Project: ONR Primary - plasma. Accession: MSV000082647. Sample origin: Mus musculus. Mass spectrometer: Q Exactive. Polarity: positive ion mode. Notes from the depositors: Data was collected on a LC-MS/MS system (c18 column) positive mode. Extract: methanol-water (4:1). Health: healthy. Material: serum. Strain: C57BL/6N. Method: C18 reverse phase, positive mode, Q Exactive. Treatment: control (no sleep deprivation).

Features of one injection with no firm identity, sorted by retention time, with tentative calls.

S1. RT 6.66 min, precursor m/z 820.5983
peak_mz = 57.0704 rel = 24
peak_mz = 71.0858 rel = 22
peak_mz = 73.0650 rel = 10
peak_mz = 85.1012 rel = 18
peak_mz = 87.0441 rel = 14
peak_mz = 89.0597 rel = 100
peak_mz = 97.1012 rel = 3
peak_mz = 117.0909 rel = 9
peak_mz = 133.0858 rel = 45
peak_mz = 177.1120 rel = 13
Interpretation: C40H86NO15+; most likely C40H82O15 as [M+NH4]+. No structure assigned. (p = 0.88).
Chance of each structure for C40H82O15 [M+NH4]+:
CCCCCCCCCCCCOCCOCCOCCOCCOCCOCCOCCOCCOCCOCCOCCOCCOCCOCCO: 42%
something else: 58%
Peaks:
57.0704: C4H9+
71.0858: C5H11+
73.0650: C4H9O+
85.1012: C6H13+
87.0441: C4H7O2+
89.0597: C4H9O2+
117.0909: C6H13O2+
177.1120: C8H17O4+

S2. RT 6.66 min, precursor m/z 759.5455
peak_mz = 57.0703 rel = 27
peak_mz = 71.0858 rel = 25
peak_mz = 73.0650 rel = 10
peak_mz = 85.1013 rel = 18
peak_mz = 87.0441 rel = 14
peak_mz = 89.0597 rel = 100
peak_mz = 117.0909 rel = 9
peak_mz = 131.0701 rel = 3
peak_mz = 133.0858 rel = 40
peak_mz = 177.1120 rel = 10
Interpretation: Ion formula probably C38H79O14+. Likely class: Organooxygen compounds. (p = 0.81).
Peaks:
57.0703: C4H9+
71.0858: C5H11+
73.0650: C4H9O+
85.1013: C6H13+
87.0441: C4H7O2+
89.0597: C4H9O2+
117.0909: C6H13O2+
177.1120: C8H17O4+

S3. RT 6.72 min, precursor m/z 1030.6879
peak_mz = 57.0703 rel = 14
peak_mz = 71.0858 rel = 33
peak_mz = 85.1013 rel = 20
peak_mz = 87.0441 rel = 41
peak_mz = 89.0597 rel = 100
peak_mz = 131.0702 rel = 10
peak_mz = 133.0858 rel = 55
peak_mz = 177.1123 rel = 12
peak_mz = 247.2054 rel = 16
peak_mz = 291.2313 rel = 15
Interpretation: [M+NH4]+ of C51H96O19, probably CCCCCCCCCc1ccc(OCCOCCOCCOCCOCCOCCOCCOCCOCCOCCOCCOCCOCCOCCOCCOCCOCCOCCO)cc1. (p = 0.74).
Chance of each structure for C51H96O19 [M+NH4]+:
CCCCCCCCCc1ccc(OCCOCCOCCOCCOCCOCCOCCOCCOCCOCCOCCOCCOCCOCCOCCOCCOCCOCCO)cc1: 74%
something else: 26%
Peaks:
57.0703: C4H9+ (*CCCC)
71.0858: C5H11+ (*CCCCC)
85.1013: C6H13+ (*CCCCCC)
87.0441: C4H7O2+
89.0597: C4H9O2+ (*CCOCCO)
131.0702: C6H11O3+
177.1123: C8H17O4+ (*CCOCCOCCOCCO)
247.2054: C17H27O+ (*CCOc1ccc(CCCCCCCCC)cc1)
291.2313: C19H31O2+ (*CCOCCOc1ccc(CCCCCCCCC)cc1)

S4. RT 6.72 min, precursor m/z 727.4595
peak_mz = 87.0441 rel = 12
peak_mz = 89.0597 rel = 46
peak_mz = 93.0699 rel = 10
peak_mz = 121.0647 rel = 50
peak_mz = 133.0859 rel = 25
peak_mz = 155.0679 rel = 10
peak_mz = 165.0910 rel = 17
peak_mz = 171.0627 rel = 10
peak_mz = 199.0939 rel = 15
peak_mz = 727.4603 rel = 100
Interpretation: C37H68NaO12+; most likely C37H68O12 as [M+Na]+. No structure assigned. (p = 0.89).
Chance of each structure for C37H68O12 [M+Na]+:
CCCCCCCCCc1ccc(OCCOCCOCCOCCOCCOCCOCCOCCOCCOCCOCCO)cc1: 35%
CCC(C)CCC(CC)c1ccc(OCCOCCOCCOCCOCCOCCOCCOCCOCCOCCOCCO)cc1: 3%
CCCCCCC(C)(C)c1ccc(OCCOCCOCCOCCOCCOCCOCCOCCOCCOCCOCCO)cc1: 3%
CCCCCCCCCOCCOCCOCCOCCOCCOCCOCCOCCOCCOCCOCCOc1ccccc1 (in silico): 3%
something else: 56%
Peaks:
87.0441: C4H7O2+
89.0597: C4H9O2+
93.0699: C7H9+
121.0647: C8H9O+
155.0679: C6H12NaO3+
165.0910: C10H13O2+
171.0627: C6H12NaO4+
199.0939: C8H16NaO4+
727.4603: C37H68NaO12+ precursor

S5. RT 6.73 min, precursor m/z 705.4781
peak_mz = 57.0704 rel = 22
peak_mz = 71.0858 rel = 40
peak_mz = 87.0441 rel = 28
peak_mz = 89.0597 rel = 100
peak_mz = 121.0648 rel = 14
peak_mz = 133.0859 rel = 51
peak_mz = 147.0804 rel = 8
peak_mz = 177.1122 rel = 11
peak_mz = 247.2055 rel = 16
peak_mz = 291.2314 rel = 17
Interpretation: [M+H]+ of C37H68O12; a weak lead is CCCCCCCCCc1ccc(OCCOCCOCCOCCOCCOCCOCCOCCOCCOCCOCCO)cc1 or something close to it. Likely class: Phenol ethers. (p = 0.52).
Chance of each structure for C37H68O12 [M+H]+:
CCCCCCCCCc1ccc(OCCOCCOCCOCCOCCOCCOCCOCCOCCOCCOCCO)cc1: 30%
something else: 70%
Peaks:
57.0704: C4H9+
71.0858: C5H11+
87.0441: C4H7O2+
89.0597: C4H9O2+
121.0648: C8H9O+
147.0804: C10H11O+
177.1122: C8H17O4+
247.2055: C17H27O+
291.2314: C19H31O2+

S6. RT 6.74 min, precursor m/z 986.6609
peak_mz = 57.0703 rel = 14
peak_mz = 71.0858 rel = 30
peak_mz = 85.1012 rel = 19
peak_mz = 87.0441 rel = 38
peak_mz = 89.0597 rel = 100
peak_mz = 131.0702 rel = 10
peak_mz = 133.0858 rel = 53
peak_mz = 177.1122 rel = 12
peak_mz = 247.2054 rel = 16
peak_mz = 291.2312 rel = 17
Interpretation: [M+NH4]+ of C49H92O18; a weak lead is CCCCCCCCCc1ccc(OCCOCCOCCOCCOCCOCCOCCOCCOCCOCCOCCOCCOCCOCCOCCOCCOCCO)cc1 or something close to it. Likely class: Phenol ethers. (p = 0.52).
Chance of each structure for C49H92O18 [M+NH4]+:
CCCCCCCCCc1ccc(OCCOCCOCCOCCOCCOCCOCCOCCOCCOCCOCCOCCOCCOCCOCCOCCOCCO)cc1: 37%
CCCCCCC(C)(C)c1ccc(OCCOCCOCCOCCOCCOCCOCCOCCOCCOCCOCCOCCOCCOCCOCCOCCOCCO)cc1: 8%
CCCCCC(C)(CC)c1ccc(OCCOCCOCCOCCOCCOCCOCCOCCOCCOCCOCCOCCOCCOCCOCCOCCOCCO)cc1: 7%
something else: 48%
Peaks:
57.0703: C4H9+
71.0858: C5H11+
85.1012: C6H13+
87.0441: C4H7O2+
89.0597: C4H9O2+
131.0702: C6H11O3+
177.1122: C8H17O4+
247.2054: C17H27O+
291.2312: C19H31O2+

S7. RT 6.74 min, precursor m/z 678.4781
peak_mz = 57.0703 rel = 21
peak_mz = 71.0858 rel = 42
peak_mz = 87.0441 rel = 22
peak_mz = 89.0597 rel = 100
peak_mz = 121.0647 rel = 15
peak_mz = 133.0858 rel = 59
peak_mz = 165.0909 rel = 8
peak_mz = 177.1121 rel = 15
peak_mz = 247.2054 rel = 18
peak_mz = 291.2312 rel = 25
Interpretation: [M+NH4]+ of C35H64O11; a weak lead is CCCCCCCCCc1ccc(OCCOCCOCCOCCOCCOCCOCCOCCOCCOCCO)cc1 or something close to it. (p = 0.52).
Chance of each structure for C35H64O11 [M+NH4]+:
CCCCCCCCCc1ccc(OCCOCCOCCOCCOCCOCCOCCOCCOCCOCCO)cc1: 17%
CCCCCCC(C)(C)c1ccc(OCCOCCOCCOCCOCCOCCOCCOCCOCCOCCO)cc1: 14%
CC(C)CC(C)CC(C)c1ccc(OCCOCCOCCOCCOCCOCCOCCOCCOCCOCCO)cc1: 6%
something else: 63%
Peaks:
57.0703: C4H9+
71.0858: C5H11+
87.0441: C4H7O2+
89.0597: C4H9O2+
121.0647: C8H9O+
165.0909: C10H13O2+
177.1121: C8H17O4+
247.2054: C17H27O+
291.2312: C19H31O2+

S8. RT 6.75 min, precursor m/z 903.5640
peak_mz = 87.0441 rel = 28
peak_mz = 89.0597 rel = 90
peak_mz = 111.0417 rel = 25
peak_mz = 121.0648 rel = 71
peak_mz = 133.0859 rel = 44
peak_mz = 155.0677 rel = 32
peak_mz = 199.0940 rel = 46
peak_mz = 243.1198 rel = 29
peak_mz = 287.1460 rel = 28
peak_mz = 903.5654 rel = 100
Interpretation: Ion formula probably C45H84NaO16+. (p = 0.63).
Chance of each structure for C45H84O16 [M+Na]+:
CCCCCCCCCc1ccc(OCCOCCOCCOCCOCCOCCOCCOCCOCCOCCOCCOCCOCCOCCOCCO)cc1: 19%
CCCCCCCCCc1ccccc1OCCOCCOCCOCCOCCOCCOCCOCCOCCOCCOCCOCCOCCOCCOCCO: 3%
something else: 78%
Peaks:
87.0441: C4H7O2+
89.0597: C4H9O2+
111.0417: C4H8NaO2+
121.0648: C8H9O+
155.0677: C6H12NaO3+
199.0940: C8H16NaO4+
243.1198: C10H20NaO5+
287.1460: C12H24NaO6+
903.5654: C45H84NaO16+ precursor

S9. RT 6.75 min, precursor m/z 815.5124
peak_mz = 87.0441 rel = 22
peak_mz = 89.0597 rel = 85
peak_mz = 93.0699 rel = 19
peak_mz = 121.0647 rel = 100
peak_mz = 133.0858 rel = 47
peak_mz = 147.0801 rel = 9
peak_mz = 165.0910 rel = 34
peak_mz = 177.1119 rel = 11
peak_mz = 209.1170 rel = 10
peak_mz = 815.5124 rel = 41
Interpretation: C41H76NaO14+; most likely C41H76O14 as [M+Na]+. No structure assigned. (p = 0.78).
Chance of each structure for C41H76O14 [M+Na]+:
CCCCCCCCCc1ccc(OCCOCCOCCOCCOCCOCCOCCOCCOCCOCCOCCOCCOCCO)cc1: 38%
CCCCCCCCCOCCOCCOCCOCCOCCOCCOCCOCCOCCOCCOCCOCCOCCOc1ccccc1: 7%
CCCCCCC(C)(C)c1ccc(OCCOCCOCCOCCOCCOCCOCCOCCOCCOCCOCCOCCOCCO)cc1: 3%
something else: 52%
Peaks:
87.0441: C4H7O2+
89.0597: C4H9O2+
93.0699: C7H9+
121.0647: C8H9O+
147.0801: C10H11O+
165.0910: C10H13O2+
177.1119: C8H17O4+
209.1170: C12H17O3+
815.5124: C41H76NaO14+ precursor

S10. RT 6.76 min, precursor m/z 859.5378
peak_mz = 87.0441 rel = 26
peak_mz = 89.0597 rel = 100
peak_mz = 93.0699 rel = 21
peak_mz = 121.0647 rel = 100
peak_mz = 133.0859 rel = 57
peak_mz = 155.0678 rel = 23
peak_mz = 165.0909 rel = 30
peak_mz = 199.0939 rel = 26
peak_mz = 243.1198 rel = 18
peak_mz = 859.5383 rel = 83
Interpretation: C43H80NaO15+; most likely C43H80O15 as [M+Na]+. No structure assigned. (p = 0.87).
Chance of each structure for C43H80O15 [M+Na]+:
CCCCCCCCCc1ccc(OCCOCCOCCOCCOCCOCCOCCOCCOCCOCCOCCOCCOCCOCCO)cc1: 49%
CCCCCCC(C)(C)c1ccc(OCCOCCOCCOCCOCCOCCOCCOCCOCCOCCOCCOCCOCCOCCO)cc1: 4%
something else: 47%
Peaks:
87.0441: C4H7O2+
89.0597: C4H9O2+
93.0699: C7H9+
121.0647: C8H9O+
155.0678: C6H12NaO3+
165.0909: C10H13O2+
199.0939: C8H16NaO4+
243.1198: C10H20NaO5+
859.5383: C43H80NaO15+ precursor

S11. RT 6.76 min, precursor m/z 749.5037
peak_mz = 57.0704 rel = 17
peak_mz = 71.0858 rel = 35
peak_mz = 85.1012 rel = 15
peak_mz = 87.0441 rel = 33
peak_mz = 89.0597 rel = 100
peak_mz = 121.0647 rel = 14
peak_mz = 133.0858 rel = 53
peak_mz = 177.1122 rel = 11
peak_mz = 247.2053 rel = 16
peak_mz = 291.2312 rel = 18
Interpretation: [M+H]+ of C39H72O13; a weak lead is CCCCCCCCCc1ccc(OCCOCCOCCOCCOCCOCCOCCOCCOCCOCCOCCOCCO)cc1 or something close to it. (p = 0.52).
Chance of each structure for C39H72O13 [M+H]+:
CCCCCCCCCc1ccc(OCCOCCOCCOCCOCCOCCOCCOCCOCCOCCOCCOCCO)cc1: 38%
something else: 62%
Peaks:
57.0704: C4H9+
71.0858: C5H11+
85.1012: C6H13+
87.0441: C4H7O2+
89.0597: C4H9O2+
121.0647: C8H9O+
177.1122: C8H17O4+
247.2053: C17H27O+
291.2312: C19H31O2+

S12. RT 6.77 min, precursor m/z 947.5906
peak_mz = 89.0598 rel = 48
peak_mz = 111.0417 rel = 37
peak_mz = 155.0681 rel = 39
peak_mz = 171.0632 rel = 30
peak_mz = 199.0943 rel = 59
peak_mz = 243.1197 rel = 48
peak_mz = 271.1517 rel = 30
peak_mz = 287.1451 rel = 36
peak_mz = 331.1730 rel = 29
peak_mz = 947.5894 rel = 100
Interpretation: [M+Na]+ of C47H88O17; a weak lead is CCCCCCCCCc1ccc(OCCOCCOCCOCCOCCOCCOCCOCCOCCOCCOCCOCCOCCOCCOCCOCCO)cc1 or something close to it. Another ion of the same compound would help confirm this. (p = 0.52).
Peaks:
89.0598: C4H9O2+
111.0417: C4H8NaO2+
155.0681: C6H12NaO3+
171.0632: C6H12NaO4+
199.0943: C8H16NaO4+
243.1197: C10H20NaO5+
271.1517: C12H24NaO5+
331.1730: C14H28NaO7+
947.5894: C47H88NaO17+ precursor

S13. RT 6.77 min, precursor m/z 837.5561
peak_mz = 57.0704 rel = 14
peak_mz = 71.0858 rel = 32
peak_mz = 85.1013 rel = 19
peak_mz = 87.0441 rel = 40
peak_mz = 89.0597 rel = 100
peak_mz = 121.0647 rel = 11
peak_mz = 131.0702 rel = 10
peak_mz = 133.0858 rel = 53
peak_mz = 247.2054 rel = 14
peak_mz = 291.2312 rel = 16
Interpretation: [M+H]+ of C43H80O15; a weak lead is CCCCCCCCCc1ccc(OCCOCCOCCOCCOCCOCCOCCOCCOCCOCCOCCOCCOCCOCCO)cc1 or something close to it. Likely class: Phenol ethers. (p = 0.51).
Chance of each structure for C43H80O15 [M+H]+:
CCCCCCCCCc1ccc(OCCOCCOCCOCCOCCOCCOCCOCCOCCOCCOCCOCCOCCOCCO)cc1: 42%
CCC(C)CCC(CC)c1ccc(OCCOCCOCCOCCOCCOCCOCCOCCOCCOCCOCCOCCOCCOCCO)cc1: 3%
something else: 55%
Peaks:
57.0704: C4H9+
71.0858: C5H11+
85.1013: C6H13+
87.0441: C4H7O2+
89.0597: C4H9O2+
121.0647: C8H9O+
131.0702: C6H11O3+
247.2054: C17H27O+
291.2312: C19H31O2+

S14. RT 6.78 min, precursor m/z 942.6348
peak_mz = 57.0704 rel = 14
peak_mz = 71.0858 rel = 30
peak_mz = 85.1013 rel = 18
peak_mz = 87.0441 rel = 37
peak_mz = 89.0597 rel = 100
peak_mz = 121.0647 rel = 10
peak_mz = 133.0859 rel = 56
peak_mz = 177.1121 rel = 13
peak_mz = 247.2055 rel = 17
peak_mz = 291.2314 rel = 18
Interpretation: [M+NH4]+ of C47H88O17; a weak lead is CCCCCCCCCc1ccc(OCCOCCOCCOCCOCCOCCOCCOCCOCCOCCOCCOCCOCCOCCOCCOCCO)cc1 or something close to it. (p = 0.52).
Chance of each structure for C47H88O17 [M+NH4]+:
CCCCCCCCCc1ccc(OCCOCCOCCOCCOCCOCCOCCOCCOCCOCCOCCOCCOCCOCCOCCOCCO)cc1: 37%
CCCCCCC(C)(C)c1ccc(OCCOCCOCCOCCOCCOCCOCCOCCOCCOCCOCCOCCOCCOCCOCCOCCO)cc1: 7%
CCCCCC(C)(CC)c1ccc(OCCOCCOCCOCCOCCOCCOCCOCCOCCOCCOCCOCCOCCOCCOCCOCCO)cc1: 6%
CCCC(C)(CC(C)C)c1ccc(OCCOCCOCCOCCOCCOCCOCCOCCOCCOCCOCCOCCOCCOCCOCCOCCO)cc1: 6%
something else: 44%
Peaks:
57.0704: C4H9+
71.0858: C5H11+
85.1013: C6H13+
87.0441: C4H7O2+
89.0597: C4H9O2+
121.0647: C8H9O+
177.1121: C8H17O4+
247.2055: C17H27O+
291.2314: C19H31O2+

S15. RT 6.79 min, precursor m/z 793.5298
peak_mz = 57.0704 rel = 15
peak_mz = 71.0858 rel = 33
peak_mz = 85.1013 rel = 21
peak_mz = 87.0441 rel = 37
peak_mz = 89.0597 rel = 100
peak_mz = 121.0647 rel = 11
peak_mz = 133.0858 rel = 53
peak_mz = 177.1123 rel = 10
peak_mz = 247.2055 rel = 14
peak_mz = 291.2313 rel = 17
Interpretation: [M+H]+ of C41H76O14; a weak lead is CCCCCCCCCc1ccc(OCCOCCOCCOCCOCCOCCOCCOCCOCCOCCOCCOCCOCCO)cc1 or something close to it. Likely class: Phenol ethers. (p = 0.52).
Chance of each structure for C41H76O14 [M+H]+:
CCCCCCCCCc1ccc(OCCOCCOCCOCCOCCOCCOCCOCCOCCOCCOCCOCCOCCO)cc1: 31%
CCC(C)CCC(CC)c1ccc(OCCOCCOCCOCCOCCOCCOCCOCCOCCOCCOCCOCCOCCO)cc1: 5%
CCCCCCC(C)(C)c1ccc(OCCOCCOCCOCCOCCOCCOCCOCCOCCOCCOCCOCCOCCO)cc1: 3%
something else: 61%
Peaks:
57.0704: C4H9+
71.0858: C5H11+
85.1013: C6H13+
87.0441: C4H7O2+
89.0597: C4H9O2+
121.0647: C8H9O+
177.1123: C8H17O4+
247.2055: C17H27O+
291.2313: C19H31O2+

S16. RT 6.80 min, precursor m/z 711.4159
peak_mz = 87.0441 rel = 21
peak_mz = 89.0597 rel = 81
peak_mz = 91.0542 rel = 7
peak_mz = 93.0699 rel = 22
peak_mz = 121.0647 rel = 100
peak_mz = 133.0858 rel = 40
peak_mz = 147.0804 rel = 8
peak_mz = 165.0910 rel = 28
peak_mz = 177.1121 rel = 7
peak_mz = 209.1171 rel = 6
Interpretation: [M+H]+ of C34H62O15; best candidate, uncertain: OCCOCCOCCOCCOCCOCCOCCOCCOCCOCCOCCOCCOCCOCCOc1ccccc1. Likely class: Phenol ethers. (p = 0.63).
Chance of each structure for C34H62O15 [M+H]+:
OCCOCCOCCOCCOCCOCCOCCOCCOCCOCCOCCOCCOCCOCCOc1ccccc1: 63%
something else: 37%
Peaks:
87.0441: C4H7O2+
89.0597: C4H9O2+
91.0542: C7H7+
93.0699: C7H9+
121.0647: C8H9O+
147.0804: C10H11O+
165.0910: C10H13O2+
177.1121: C8H17O4+
209.1171: C12H17O3+

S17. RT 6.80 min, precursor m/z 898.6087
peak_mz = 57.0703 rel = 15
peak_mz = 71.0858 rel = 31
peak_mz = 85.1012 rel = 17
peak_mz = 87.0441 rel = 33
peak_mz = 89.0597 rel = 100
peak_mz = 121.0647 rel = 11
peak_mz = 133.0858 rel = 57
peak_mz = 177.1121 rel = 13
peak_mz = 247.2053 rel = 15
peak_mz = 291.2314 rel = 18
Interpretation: [M+NH4]+ of C45H84O16; a weak lead is CCCCCCCCCc1ccc(OCCOCCOCCOCCOCCOCCOCCOCCOCCOCCOCCOCCOCCOCCOCCO)cc1 or something close to it. (p = 0.52).
Chance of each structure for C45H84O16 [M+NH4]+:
CCCCCCCCCc1ccc(OCCOCCOCCOCCOCCOCCOCCOCCOCCOCCOCCOCCOCCOCCOCCO)cc1: 39%
CCC(C)CCC(CC)c1ccc(OCCOCCOCCOCCOCCOCCOCCOCCOCCOCCOCCOCCOCCOCCOCCO)cc1: 4%
something else: 57%
Peaks:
57.0703: C4H9+
71.0858: C5H11+
85.1012: C6H13+
87.0441: C4H7O2+
89.0597: C4H9O2+
121.0647: C8H9O+
177.1121: C8H17O4+
247.2053: C17H27O+
291.2314: C19H31O2+

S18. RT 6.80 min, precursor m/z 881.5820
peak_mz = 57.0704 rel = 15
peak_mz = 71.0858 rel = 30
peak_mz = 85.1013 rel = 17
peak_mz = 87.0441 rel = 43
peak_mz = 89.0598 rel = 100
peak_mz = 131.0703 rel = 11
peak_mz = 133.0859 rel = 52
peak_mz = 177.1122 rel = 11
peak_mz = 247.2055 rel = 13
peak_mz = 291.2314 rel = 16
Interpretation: [M+H]+ of C45H84O16; a weak lead is CCCCCCCCCc1ccc(OCCOCCOCCOCCOCCOCCOCCOCCOCCOCCOCCOCCOCCOCCOCCO)cc1 or something close to it. (p = 0.50).
Chance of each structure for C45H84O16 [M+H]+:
CCCCCCCCCc1ccc(OCCOCCOCCOCCOCCOCCOCCOCCOCCOCCOCCOCCOCCOCCOCCO)cc1: 41%
CCC(C)CCC(CC)c1ccc(OCCOCCOCCOCCOCCOCCOCCOCCOCCOCCOCCOCCOCCOCCOCCO)cc1: 4%
something else: 55%
Peaks:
57.0704: C4H9+
71.0858: C5H11+
85.1013: C6H13+
87.0441: C4H7O2+
89.0598: C4H9O2+
131.0703: C6H11O3+
177.1122: C8H17O4+
247.2055: C17H27O+
291.2314: C19H31O2+

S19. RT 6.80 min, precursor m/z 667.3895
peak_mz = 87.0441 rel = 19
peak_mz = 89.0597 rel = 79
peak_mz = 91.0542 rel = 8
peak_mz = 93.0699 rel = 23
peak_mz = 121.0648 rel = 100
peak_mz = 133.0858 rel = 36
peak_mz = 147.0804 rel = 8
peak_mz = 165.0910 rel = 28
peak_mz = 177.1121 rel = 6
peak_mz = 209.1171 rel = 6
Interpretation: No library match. Tentative formulas, best first: C32H59O14+ (95% of fragment height). If right, neutral C32H58O14, [M+H]+. Under C32H59O14+: assigned ions: 209.1171 C12H17O3+, 177.1121 C8H17O4+, 165.0910 C10H13O2+, 147.0804 C10H11O+, 121.0648 C8H9O+, 93.0699 C7H9+, 91.0542 C7H7+, 89.0597 C4H9O2+, 87.0441 C4H7O2+.

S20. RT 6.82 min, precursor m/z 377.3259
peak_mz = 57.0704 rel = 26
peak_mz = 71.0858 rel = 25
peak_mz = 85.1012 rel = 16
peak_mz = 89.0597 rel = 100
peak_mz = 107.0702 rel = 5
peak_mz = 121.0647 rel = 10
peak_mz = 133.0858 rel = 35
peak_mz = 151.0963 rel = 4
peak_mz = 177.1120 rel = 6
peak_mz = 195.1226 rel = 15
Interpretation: [M+H]+ of C21H44O5; a weak lead is 2-[2-[2-(2-tridecoxyethoxy)ethoxy]ethoxy]ethanol, CCCCCCCCCCCCCOCCOCCOCCOCCO or something close to it. Likely class: Organooxygen compounds. (p = 0.52).
Chance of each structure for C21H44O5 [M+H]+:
2-[2-[2-(2-tridecoxyethoxy)ethoxy]ethoxy]ethanol, CCCCCCCCCCCCCOCCOCCOCCOCCO: 35%
something else: 65%
Peaks:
57.0704: C4H9+
71.0858: C5H11+
85.1012: C6H13+
107.0702: C4H11O3+
121.0647: C8H9O+
151.0963: C6H15O4+
195.1226: C8H19O5+

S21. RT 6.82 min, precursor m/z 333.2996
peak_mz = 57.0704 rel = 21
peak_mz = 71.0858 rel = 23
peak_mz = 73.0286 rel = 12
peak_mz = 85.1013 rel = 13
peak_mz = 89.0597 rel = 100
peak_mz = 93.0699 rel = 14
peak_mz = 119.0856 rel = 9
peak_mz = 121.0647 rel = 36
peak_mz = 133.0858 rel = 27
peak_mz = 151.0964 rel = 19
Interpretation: [M+H]+ of C19H40O4; a weak lead is 2-[2-(2-tridecoxyethoxy)ethoxy]ethanol, CCCCCCCCCCCCCOCCOCCOCCO or something close to it. Likely class: Organooxygen compounds. (p = 0.60).
Chance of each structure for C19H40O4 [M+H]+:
2-[2-(2-tridecoxyethoxy)ethoxy]ethanol, CCCCCCCCCCCCCOCCOCCOCCO: 60%
2-[2-[2-(11-methyldodecoxy)ethoxy]ethoxy]ethanol, CC(C)CCCCCCCCCCOCCOCCOCCO: 4%
something else: 36%
Peaks:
57.0704: C4H9+
71.0858: C5H11+
73.0286: C3H5O2+
85.1013: C6H13+
93.0699: C7H9+
119.0856: C9H11+
151.0964: C6H15O4+

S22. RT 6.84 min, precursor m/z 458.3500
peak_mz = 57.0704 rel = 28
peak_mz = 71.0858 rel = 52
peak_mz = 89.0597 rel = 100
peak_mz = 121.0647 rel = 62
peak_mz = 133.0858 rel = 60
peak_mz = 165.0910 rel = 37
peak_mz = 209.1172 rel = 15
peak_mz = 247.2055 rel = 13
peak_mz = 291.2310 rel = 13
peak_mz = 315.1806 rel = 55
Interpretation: [M+NH4]+ of C25H44O6; a weak lead is CCCCCCCCCc1ccc(OCCOCCOCCOCCOCCO)cc1 or something close to it. Likely class: Benzene and substituted derivatives. (p = 0.51).
Chance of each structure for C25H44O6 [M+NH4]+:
CCCCCCC(C)(C)c1ccc(OCCOCCOCCOCCOCCO)cc1: 28%
CCCCCCCCCc1ccc(OCCOCCOCCOCCOCCO)cc1: 14%
something else: 58%
Peaks:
57.0704: C4H9+
71.0858: C5H11+
121.0647: C8H9O+
165.0910: C10H13O2+
209.1172: C12H17O3+
247.2055: C17H27O+
315.1806: C16H27O6+

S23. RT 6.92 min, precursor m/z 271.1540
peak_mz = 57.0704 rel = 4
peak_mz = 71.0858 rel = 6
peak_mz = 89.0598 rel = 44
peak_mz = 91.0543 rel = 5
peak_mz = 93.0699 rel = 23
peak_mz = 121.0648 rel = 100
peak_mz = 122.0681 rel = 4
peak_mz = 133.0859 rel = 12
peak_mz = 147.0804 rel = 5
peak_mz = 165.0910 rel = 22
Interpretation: [M+H]+ of C14H22O5, probably 2-[2-[2-(2-phenoxyethoxy)ethoxy]ethoxy]ethanol, OCCOCCOCCOCCOc1ccccc1. Likely class: Phenol ethers. (p = 0.77).
Chance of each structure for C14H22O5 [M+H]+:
2-[2-[2-(2-phenoxyethoxy)ethoxy]ethoxy]ethanol, OCCOCCOCCOCCOc1ccccc1: 77%
something else: 23%
Peaks:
71.0858: C5H11+
89.0598: C4H9O2+ (*CCOCCO)
91.0543: C7H7+
93.0699: C7H9+
121.0648: C8H9O+ (*CCOc1ccccc1)
147.0804: C10H11O+
165.0910: C10H13O2+ (*CCOCCOc1ccccc1)

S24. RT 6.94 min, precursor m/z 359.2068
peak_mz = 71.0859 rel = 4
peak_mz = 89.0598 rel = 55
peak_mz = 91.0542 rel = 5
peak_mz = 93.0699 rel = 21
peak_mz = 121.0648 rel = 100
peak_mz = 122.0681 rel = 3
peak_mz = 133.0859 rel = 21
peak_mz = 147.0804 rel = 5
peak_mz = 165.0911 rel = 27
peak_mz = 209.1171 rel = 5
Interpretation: [M+H]+ of C18H30O7; best candidate, uncertain: OCCOCCOCCOCCOCCOCCOc1ccccc1. Likely class: Phenol ethers. (p = 0.68).
Chance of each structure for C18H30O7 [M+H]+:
OCCOCCOCCOCCOCCOCCOc1ccccc1: 68%
something else: 32%
Peaks:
89.0598: C4H9O2+
91.0542: C7H7+
93.0699: C7H9+
121.0648: C8H9O+
147.0804: C10H11O+
165.0911: C10H13O2+
209.1171: C12H17O3+

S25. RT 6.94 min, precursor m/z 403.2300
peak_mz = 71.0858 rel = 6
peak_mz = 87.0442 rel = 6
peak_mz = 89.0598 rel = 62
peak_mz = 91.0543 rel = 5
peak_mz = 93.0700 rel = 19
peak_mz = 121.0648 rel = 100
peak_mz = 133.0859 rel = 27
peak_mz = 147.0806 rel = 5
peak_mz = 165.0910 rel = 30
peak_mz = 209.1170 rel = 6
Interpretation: [M+H]+ of C20H34O8, probably OCCOCCOCCOCCOCCOCCOCCOc1ccccc1. Likely class: Phenol ethers. (p = 0.71).
Chance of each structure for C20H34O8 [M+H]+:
OCCOCCOCCOCCOCCOCCOCCOc1ccccc1: 71%
something else: 29%
Peaks:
71.0858: C5H11+
87.0442: C4H7O2+
89.0598: C4H9O2+ (*CCOCCO)
91.0543: C7H7+
93.0700: C7H9+
121.0648: C8H9O+ (*CCOc1ccccc1)
147.0806: C10H11O+
165.0910: C10H13O2+ (*CCOCCOc1ccccc1)
209.1170: C12H17O3+ (*CCOCCOCCOc1ccccc1)

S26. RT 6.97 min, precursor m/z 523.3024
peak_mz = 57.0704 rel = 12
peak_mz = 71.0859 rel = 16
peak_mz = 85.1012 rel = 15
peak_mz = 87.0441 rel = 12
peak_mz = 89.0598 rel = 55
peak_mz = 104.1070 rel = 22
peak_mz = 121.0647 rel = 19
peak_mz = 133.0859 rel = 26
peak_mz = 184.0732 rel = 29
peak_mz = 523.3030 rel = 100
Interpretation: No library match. No formula scored well. By mass alone: 121.0647 C8H9O+, 104.1070 C5H14NO+, 89.0598 C4H9O2+, 87.0441 C4H7O2+, 85.1012 C6H13+, 71.0859 C5H11+, 57.0704 C4H9+.

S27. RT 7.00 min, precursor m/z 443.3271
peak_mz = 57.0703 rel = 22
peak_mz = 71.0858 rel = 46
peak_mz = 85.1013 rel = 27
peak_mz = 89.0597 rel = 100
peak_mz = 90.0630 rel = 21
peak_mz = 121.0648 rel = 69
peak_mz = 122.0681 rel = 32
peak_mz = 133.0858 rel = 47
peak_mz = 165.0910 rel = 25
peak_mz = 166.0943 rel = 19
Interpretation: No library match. No formula scored well. By mass alone: 121.0648 C8H9O+, 89.0597 C4H9O2+, 85.1013 C6H13+, 71.0858 C5H11+, 57.0703 C4H9+.

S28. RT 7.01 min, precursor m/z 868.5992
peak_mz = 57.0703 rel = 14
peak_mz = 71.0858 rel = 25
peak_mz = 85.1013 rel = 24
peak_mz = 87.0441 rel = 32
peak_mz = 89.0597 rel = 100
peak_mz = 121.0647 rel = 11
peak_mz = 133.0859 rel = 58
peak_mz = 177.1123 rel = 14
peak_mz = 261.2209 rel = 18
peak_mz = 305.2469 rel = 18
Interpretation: Ion formula probably C44H86NO15+. (p = 0.59).
Chance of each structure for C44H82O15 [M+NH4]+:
CCCCCCCCCCc1ccc(OCCOCCOCCOCCOCCOCCOCCOCCOCCOCCOCCOCCOCCOCCO)cc1 (in silico): 22%
something else: 78%
Peaks:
57.0703: C4H9+
71.0858: C5H11+
85.1013: C6H13+
87.0441: C4H7O2+
89.0597: C4H9O2+
121.0647: C8H9O+
177.1123: C8H17O4+
261.2209: C18H29O+
305.2469: C20H33O2+

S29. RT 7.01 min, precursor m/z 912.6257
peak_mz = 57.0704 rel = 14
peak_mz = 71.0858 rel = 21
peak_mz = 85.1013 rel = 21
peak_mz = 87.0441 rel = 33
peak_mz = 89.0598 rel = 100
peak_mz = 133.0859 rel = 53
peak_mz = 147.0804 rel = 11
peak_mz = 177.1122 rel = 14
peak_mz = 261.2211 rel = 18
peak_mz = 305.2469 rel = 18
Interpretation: Ion formula probably C46H90NO16+. (p = 0.52).
Chance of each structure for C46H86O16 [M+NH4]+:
CCCCCCCCCCc1ccc(OCCOCCOCCOCCOCCOCCOCCOCCOCCOCCOCCOCCOCCOCCOCCO)cc1 (in silico): 13%
something else: 87%
Peaks:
57.0704: C4H9+
71.0858: C5H11+
85.1013: C6H13+
87.0441: C4H7O2+
89.0598: C4H9O2+
147.0804: C10H11O+
177.1122: C8H17O4+
261.2211: C18H29O+
305.2469: C20H33O2+

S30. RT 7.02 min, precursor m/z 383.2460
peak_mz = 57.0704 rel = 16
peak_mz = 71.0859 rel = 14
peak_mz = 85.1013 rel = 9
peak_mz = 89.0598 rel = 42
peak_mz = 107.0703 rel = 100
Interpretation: [M+H]+ of C18H38O6S; a weak lead is 2-(2-tetradecoxyethoxy)ethyl hydrogen sulfate, CCCCCCCCCCCCCCOCCOCCOS(=O)(=O)O or something close to it. Likely class: Organic sulfuric acids and derivatives. (p = 0.66).
Chance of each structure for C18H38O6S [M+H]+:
2-(2-tetradecoxyethoxy)ethyl hydrogen sulfate, CCCCCCCCCCCCCCOCCOCCOS(=O)(=O)O: 66%
something else: 34%
Peaks:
57.0704: C4H9+
71.0859: C5H11+
85.1013: C6H13+
89.0598: C4H9O2+
107.0703: C4H11O3+

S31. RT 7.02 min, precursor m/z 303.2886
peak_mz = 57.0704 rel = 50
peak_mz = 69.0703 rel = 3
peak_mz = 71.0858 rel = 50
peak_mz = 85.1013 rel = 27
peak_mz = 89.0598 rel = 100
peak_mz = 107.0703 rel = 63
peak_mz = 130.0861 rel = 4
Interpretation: [M+H]+ of C18H38O3; a weak lead is 2-(2-tetradecoxyethoxy)ethanol, CCCCCCCCCCCCCCOCCOCCO or something close to it. Likely class: Organooxygen compounds. (p = 0.51).
Chance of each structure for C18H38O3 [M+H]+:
2-(2-tetradecoxyethoxy)ethanol, CCCCCCCCCCCCCCOCCOCCO: 35%
something else: 65%
Peaks:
57.0704: C4H9+
71.0858: C5H11+
85.1013: C6H13+
107.0703: C4H11O3+

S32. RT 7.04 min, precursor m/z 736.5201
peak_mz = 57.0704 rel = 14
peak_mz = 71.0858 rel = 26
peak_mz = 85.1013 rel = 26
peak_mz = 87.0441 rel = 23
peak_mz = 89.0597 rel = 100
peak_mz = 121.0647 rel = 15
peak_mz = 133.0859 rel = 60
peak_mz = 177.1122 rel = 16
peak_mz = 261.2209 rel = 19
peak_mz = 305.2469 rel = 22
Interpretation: C38H74NO12+; most likely C38H70O12 as [M+NH4]+. No structure assigned. Likely class: Phenol ethers. (p = 0.80).
Chance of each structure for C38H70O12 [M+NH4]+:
CCCCCCCCCCc1ccc(OCCOCCOCCOCCOCCOCCOCCOCCOCCOCCOCCO)cc1 (in silico): 12%
something else: 88%
Peaks:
57.0704: C4H9+
71.0858: C5H11+
85.1013: C6H13+
87.0441: C4H7O2+
89.0597: C4H9O2+
121.0647: C8H9O+
177.1122: C8H17O4+
261.2209: C18H29O+
305.2469: C20H33O2+

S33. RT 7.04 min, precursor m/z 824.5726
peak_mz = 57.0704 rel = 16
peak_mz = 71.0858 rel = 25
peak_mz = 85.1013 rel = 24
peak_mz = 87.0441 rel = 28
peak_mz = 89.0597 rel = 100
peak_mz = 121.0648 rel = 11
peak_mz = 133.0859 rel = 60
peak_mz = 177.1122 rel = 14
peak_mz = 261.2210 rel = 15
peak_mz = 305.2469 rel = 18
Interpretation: C42H82NO14+; most likely C42H78O14 as [M+NH4]+. No structure assigned. (p = 0.90).
Chance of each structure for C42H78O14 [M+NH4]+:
CCCCCCCCCCc1ccc(OCCOCCOCCOCCOCCOCCOCCOCCOCCOCCOCCOCCOCCO)cc1 (in silico): 13%
something else: 87%
Peaks:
57.0704: C4H9+
71.0858: C5H11+
85.1013: C6H13+
87.0441: C4H7O2+
89.0597: C4H9O2+
121.0648: C8H9O+
177.1122: C8H17O4+
261.2210: C18H29O+
305.2469: C20H33O2+

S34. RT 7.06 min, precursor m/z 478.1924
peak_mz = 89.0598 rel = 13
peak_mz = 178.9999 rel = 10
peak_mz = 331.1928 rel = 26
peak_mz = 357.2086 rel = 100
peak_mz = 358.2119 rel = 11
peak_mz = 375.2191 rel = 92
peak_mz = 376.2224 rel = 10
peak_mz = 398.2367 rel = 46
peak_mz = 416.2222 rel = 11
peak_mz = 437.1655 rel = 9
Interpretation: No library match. No formula scored well. Losses from the precursor: SO3 to 398.2367. By mass alone: 89.0598 C4H9O2+.
